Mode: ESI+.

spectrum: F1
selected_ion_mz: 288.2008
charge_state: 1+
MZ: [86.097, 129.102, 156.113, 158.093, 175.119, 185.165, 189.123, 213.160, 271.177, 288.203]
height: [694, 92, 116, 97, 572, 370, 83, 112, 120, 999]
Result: Likely formula C12H25N5O3 ([M+H]+, ion C12H26N5O3+). RT 57 s.
Possible structures for C12H25N5O3 [M+H]+ (probability): LR dipeptide, CC(C)CC(N)C(=O)NC(CCCN=C(N)N)C(=O)O 0.18; isoleucylarginine, CCC(C)C(N)C(=O)NC(CCCN=C(N)N)C(=O)O 0.03; something else 0.79
Assigned peaks: 86.097 C5H12N+; 129.102 C6H13N2O+; 156.113 C7H14N3O+; 158.093 C6H12N3O2+; 175.119 C6H15N4O2+; 185.165 C10H21N2O+; 189.123 C8H17N2O3+ (C4H9N3 lost); 213.160 C11H21N2O2+ (CH5N3O lost); 271.177 C12H23N4O3+ (NH3 lost); 288.203 C12H26N5O3+ precursor

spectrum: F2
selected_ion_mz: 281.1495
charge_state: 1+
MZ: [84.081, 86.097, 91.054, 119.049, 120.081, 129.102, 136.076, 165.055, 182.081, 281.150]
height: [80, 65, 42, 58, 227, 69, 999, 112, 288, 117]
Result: Likely formula C14H20N2O4 ([M+H]+, ion C14H21N2O4+). Class: Carboxylic acids and derivatives. RT 58 s.
Possible structures for C14H20N2O4 [M+H]+ (probability): Val-Tyr, CC(C)C(N)C(=O)NC(Cc1ccc(O)cc1)C(=O)O 0.13; 2-(5-aminopentanoylamino)-3-(4-hydroxyphenyl)propanoic acid, NCCCCC(=O)NC(Cc1ccc(O)cc1)C(=O)O 0.09; Tyrosyl-Valine, CC(C)C(NC(=O)C(N)Cc1ccc(O)cc1)C(=O)O 0.06; something else 0.72
Assigned peaks: 84.081 C5H10N+; 86.097 C5H12N+; 91.054 C7H7+; 119.049 C8H7O+; 120.081 C8H10N+; 129.102 C6H13N2O+; 136.076 C8H10NO+; 165.055 C9H9O3+; 182.081 C9H12NO3+ (C5H9NO lost); 281.150 C14H21N2O4+ precursor

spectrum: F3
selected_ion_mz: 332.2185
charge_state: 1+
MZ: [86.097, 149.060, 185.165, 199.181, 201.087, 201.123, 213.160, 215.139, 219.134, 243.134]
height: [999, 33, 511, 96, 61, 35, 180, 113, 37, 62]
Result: [M+H]+ of C15H29N3O5; a weak lead is Leu-Val-Thr, CC(C)CC(N)C(=O)NC(C(=O)NC(C(=O)O)C(C)O)C(C)C or something close to it. Class: Polypeptides. RT 60 s.
Possible structures for C15H29N3O5 [M+H]+ (probability): Leu-Val-Thr, CC(C)CC(N)C(=O)NC(C(=O)NC(C(=O)O)C(C)O)C(C)C 0.09; Val-Leu-Thr, CC(C)CC(NC(=O)C(N)C(C)C)C(=O)NC(C(=O)O)C(C)O 0.05; Ile-Val-Thr, CCC(C)C(N)C(=O)NC(C(=O)NC(C(=O)O)C(C)O)C(C)C 0.04; something else 0.82
Assigned peaks: 86.097 C5H12N+; 185.165 C10H21N2O+; 199.181 C11H23N2O+; 201.087 C8H13N2O4+; 213.160 C11H21N2O2+; 215.139 C10H19N2O3+; 243.134 C11H19N2O4+ (C4H11NO lost)

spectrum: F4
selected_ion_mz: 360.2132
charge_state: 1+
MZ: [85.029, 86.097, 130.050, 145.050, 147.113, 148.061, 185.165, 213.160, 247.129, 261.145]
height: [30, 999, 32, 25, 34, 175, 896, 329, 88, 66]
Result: [M+H]+ of C16H29N3O6; a weak lead is Ile-Val-Glu, CCC(C)C(N)C(=O)NC(C(=O)NC(CCC(=O)O)C(=O)O)C(C)C or something close to it. Class: Polypeptides. RT 56 s.
Possible structures for C16H29N3O6 [M+H]+ (probability): Leu-Val-Glu, CC(C)CC(N)C(=O)NC(C(=O)NC(CCC(=O)O)C(=O)O)C(C)C 0.18; Ile-Val-Glu, CCC(C)C(N)C(=O)NC(C(=O)NC(CCC(=O)O)C(=O)O)C(C)C 0.09; Val-Leu-Glu, CC(C)CC(NC(=O)C(N)C(C)C)C(=O)NC(CCC(=O)O)C(=O)O 0.04; something else 0.69
Assigned peaks: 86.097 C5H12N+; 148.061 C5H10NO4+; 185.165 C10H21N2O+; 213.160 C11H21N2O2+; 247.129 C10H19N2O5+; 261.145 C11H21N2O5+ (C5H9NO lost)

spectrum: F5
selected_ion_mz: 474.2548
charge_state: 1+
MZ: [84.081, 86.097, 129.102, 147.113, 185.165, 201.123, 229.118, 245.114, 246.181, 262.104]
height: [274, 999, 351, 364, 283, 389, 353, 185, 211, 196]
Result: Fragments with one fitting formula: 147.113 C6H15N2O2+, 129.102 C6H13N2O+, 86.097 C5H12N+, 84.081 C5H10N+. Possible markers: 86.097 (leucine or isoleucine immonium), 84.081 (lysine or pipecolate immonium). RT 60 s.

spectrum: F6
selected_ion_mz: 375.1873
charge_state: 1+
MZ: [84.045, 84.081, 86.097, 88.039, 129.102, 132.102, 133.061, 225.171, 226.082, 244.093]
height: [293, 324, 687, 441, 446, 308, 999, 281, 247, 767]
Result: [M+H]+ of C15H26N4O7; a weak lead is Asp-Gln-Ile, CCC(C)C(NC(=O)C(CCC(N)=O)NC(=O)C(N)CC(=O)O)C(=O)O or something close to it. RT 63 s.
Assigned peaks: 84.045 C4H6NO+; 84.081 C5H10N+; 86.097 C5H12N+; 88.039 C3H6NO2+; 129.102 C6H13N2O+; 132.102 C6H14NO2+; 133.061 C4H9N2O3+; 225.171 C11H21N4O+; 226.082 C9H12N3O4+; 244.093 C9H14N3O5+

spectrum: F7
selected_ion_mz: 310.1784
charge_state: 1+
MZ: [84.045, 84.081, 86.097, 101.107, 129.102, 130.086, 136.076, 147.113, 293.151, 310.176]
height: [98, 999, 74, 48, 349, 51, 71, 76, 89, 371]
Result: [M+H]+ of C15H23N3O4; a weak lead is H-Lys-Tyr-OH, NCCCCC(N)C(=O)NC(Cc1ccc(O)cc1)C(=O)O or something close to it. Class: Carboxylic acids and derivatives. RT 59 s.
Possible structures for C15H23N3O4 [M+H]+ (probability): H-Lys-Tyr-OH, NCCCCC(N)C(=O)NC(Cc1ccc(O)cc1)C(=O)O 0.39; tyrosyllysine, NCCCCC(NC(=O)C(N)Cc1ccc(O)cc1)C(=O)O 0.16; something else 0.45
Assigned peaks: 84.045 C4H6NO+; 84.081 C5H10N+; 86.097 C5H12N+; 101.107 C5H13N2+; 129.102 C6H13N2O+; 130.086 C6H12NO2+; 136.076 C8H10NO+; 147.113 C6H15N2O2+; 293.151 C15H21N2O4+ (NH3 lost); 310.176 C15H24N3O4+ precursor

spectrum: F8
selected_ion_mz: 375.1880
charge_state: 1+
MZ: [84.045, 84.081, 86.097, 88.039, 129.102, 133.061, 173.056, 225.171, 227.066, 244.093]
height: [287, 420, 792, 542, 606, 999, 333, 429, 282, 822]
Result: [M+H]+ of C15H26N4O7; a weak lead is Asp-Gln-Ile, CCC(C)C(NC(=O)C(CCC(N)=O)NC(=O)C(N)CC(=O)O)C(=O)O or something close to it. RT 57 s.
Assigned peaks: 84.045 C4H6NO+; 84.081 C5H10N+; 86.097 C5H12N+; 88.039 C3H6NO2+; 129.102 C6H13N2O+; 133.061 C4H9N2O3+; 173.056 C6H9N2O4+; 225.171 C11H21N4O+; 227.066 C9H11N2O5+; 244.093 C9H14N3O5+

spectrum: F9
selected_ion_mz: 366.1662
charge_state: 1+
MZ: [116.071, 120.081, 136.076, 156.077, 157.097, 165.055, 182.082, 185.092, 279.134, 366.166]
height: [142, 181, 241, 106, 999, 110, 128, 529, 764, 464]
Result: [M+H]+ of C17H23N3O6; a weak lead is Ser-Pro-Tyr, NC(CO)C(=O)N1CCCC1C(=O)NC(Cc1ccc(O)cc1)C(=O)O or something close to it. Class: Polypeptides. RT 63 s.
Possible structures for C17H23N3O6 [M+H]+ (probability): Ser-Pro-Tyr, NC(CO)C(=O)N1CCCC1C(=O)NC(Cc1ccc(O)cc1)C(=O)O 0.64; something else 0.36
Assigned peaks: 116.071 C5H10NO2+; 120.081 C8H10N+; 136.076 C8H10NO+; 156.077 C6H10N3O2+; 157.097 C7H13N2O2+; 165.055 C9H9O3+; 182.082 C9H12NO3+; 185.092 C8H13N2O3+; 279.134 C14H19N2O4+ (C3H5NO2 lost); 366.166 C17H24N3O6+ precursor

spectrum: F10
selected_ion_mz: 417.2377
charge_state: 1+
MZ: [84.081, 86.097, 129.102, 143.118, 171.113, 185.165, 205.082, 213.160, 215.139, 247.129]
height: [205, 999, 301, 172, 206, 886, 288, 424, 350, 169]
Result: Ranked ion formulas (unconfirmed): C23H33N2O5+, score 0.39. Fragments with one fitting formula: 143.118 C7H15N2O+, 129.102 C6H13N2O+, 86.097 C5H12N+, 84.081 C5H10N+. Possible markers: 86.097 (leucine or isoleucine immonium), 84.081 (lysine or pipecolate immonium). RT 59 s.

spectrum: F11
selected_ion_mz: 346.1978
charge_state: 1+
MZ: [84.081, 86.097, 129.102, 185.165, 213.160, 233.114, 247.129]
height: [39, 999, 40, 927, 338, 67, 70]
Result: Likely formula C15H27N3O6 ([M+H]+, ion C15H28N3O6+). Class: Polypeptides. RT 56 s.
Possible structures for C15H27N3O6 [M+H]+ (probability): Leu-Val-Asp, CC(C)CC(N)C(=O)NC(C(=O)NC(CC(=O)O)C(=O)O)C(C)C 0.30; Ile-Val-Asp, CCC(C)C(N)C(=O)NC(C(=O)NC(CC(=O)O)C(=O)O)C(C)C 0.10; something else 0.60
Assigned peaks: 86.097 C5H12N+; 129.102 C6H13N2O+; 185.165 C10H21N2O+; 213.160 C11H21N2O2+; 233.114 C9H17N2O5+; 247.129 C10H19N2O5+ (C5H9NO lost)

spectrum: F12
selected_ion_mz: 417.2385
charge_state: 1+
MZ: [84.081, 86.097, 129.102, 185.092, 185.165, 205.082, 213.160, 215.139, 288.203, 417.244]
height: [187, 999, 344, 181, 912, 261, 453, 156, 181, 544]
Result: Ranked ion formulas (unconfirmed): C23H33N2O5+, score 0.77. If right, neutral C23H32N2O5, [M+H]+. Assuming C23H33N2O5+: peaks explained: 215.139 C10H19N2O3+, 213.160 C11H21N2O2+, 205.082 C7H13N2O5+, 185.165 C10H21N2O+, 185.092 C8H13N2O3+, 129.102 C6H13N2O+, 86.097 C5H12N+, 84.081 C5H10N+. RT 64 s.

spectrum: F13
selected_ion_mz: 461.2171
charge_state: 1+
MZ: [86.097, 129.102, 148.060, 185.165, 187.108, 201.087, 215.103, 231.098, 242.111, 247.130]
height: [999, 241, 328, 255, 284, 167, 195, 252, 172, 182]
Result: Ranked ion formulas (unconfirmed): C19H34N4O7P+, score 0.16. Fragments with one fitting formula: 129.102 C6H13N2O+, 86.097 C5H12N+. Possible markers: 86.097 (leucine or isoleucine immonium). RT 61 s.

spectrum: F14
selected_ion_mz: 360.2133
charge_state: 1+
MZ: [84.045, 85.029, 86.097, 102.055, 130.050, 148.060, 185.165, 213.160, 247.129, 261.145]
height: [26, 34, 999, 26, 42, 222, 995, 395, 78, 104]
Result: [M+H]+ of C16H29N3O6; a weak lead is Ile-Val-Glu, CCC(C)C(N)C(=O)NC(C(=O)NC(CCC(=O)O)C(=O)O)C(C)C or something close to it. Class: Polypeptides. RT 62 s.
Possible structures for C16H29N3O6 [M+H]+ (probability): Leu-Val-Glu, CC(C)CC(N)C(=O)NC(C(=O)NC(CCC(=O)O)C(=O)O)C(C)C 0.18; Ile-Val-Glu, CCC(C)C(N)C(=O)NC(C(=O)NC(CCC(=O)O)C(=O)O)C(C)C 0.09; Val-Leu-Glu, CC(C)CC(NC(=O)C(N)C(C)C)C(=O)NC(CCC(=O)O)C(=O)O 0.04; something else 0.69
Assigned peaks: 86.097 C5H12N+; 130.050 C5H8NO3+; 148.060 C5H10NO4+; 185.165 C10H21N2O+; 213.160 C11H21N2O2+; 247.129 C10H19N2O5+; 261.145 C11H21N2O5+ (C5H9NO lost)

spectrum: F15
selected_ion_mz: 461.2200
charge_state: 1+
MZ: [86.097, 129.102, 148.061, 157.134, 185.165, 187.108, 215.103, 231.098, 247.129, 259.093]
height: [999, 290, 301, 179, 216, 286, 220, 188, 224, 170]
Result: Fragments with one fitting formula: 129.102 C6H13N2O+, 86.097 C5H12N+. Possible markers: 86.097 (leucine or isoleucine immonium). RT 60 s.

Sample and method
Source: Bacillus subtilis
Instrument: Q Exactive
Study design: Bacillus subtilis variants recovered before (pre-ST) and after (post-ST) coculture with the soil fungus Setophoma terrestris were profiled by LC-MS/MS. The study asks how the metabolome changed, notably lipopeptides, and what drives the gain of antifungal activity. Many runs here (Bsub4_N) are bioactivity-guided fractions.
Study: Bacillus-Fungus interaction IV
Repository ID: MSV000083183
